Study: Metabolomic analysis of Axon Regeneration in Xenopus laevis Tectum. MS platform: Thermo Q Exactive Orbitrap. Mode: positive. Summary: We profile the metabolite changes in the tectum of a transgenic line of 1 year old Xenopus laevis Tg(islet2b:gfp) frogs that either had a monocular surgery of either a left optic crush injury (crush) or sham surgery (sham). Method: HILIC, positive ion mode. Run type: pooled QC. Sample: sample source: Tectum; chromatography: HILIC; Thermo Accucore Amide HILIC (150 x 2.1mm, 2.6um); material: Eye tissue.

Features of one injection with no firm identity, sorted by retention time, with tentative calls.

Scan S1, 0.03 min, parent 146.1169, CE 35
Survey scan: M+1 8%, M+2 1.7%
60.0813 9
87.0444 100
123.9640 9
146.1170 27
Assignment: [M]+ of C7H16NO2; a weak lead is Acetylcholine, CC(=O)OCC[N+](C)(C)C or something close to it.
Chance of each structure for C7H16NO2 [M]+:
Acetylcholine, CC(=O)OCC[N+](C)(C)C: 0.36
Deoxycarnitine, C[N+](C)(C)CCCC(=O)O: 0.05
something else: 0.59
Annotated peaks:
60.0813 = C3H10N+
87.0444 = C4H7O2+
146.1170 = precursor

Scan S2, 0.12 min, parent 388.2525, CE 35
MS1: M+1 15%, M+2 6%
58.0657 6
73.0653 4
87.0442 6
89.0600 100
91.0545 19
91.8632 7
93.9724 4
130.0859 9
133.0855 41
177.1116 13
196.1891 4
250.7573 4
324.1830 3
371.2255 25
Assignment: [M+NH4]+ of C16H34O9; probably Octaethylene glycol, OCCOCCOCCOCCOCCOCCOCCOCCO or a near isomer. Likely class: Organooxygen compounds.
Chance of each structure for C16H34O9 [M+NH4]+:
Octaethylene glycol, OCCOCCOCCOCCOCCOCCOCCOCCO: 0.43
something else: 0.57
Annotated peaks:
87.0442 = C4H7O2+
89.0600 = C4H9O2+
91.0545 = C7H7+
133.0855 = C6H13O3+
177.1116 = C8H17O4+

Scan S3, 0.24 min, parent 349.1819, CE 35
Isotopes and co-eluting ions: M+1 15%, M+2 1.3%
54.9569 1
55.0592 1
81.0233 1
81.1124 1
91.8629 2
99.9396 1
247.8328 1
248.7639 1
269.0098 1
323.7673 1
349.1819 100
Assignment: Ion formula C14H30NaO8+; adduct and structure open. Another ion of the same compound would help confirm this.
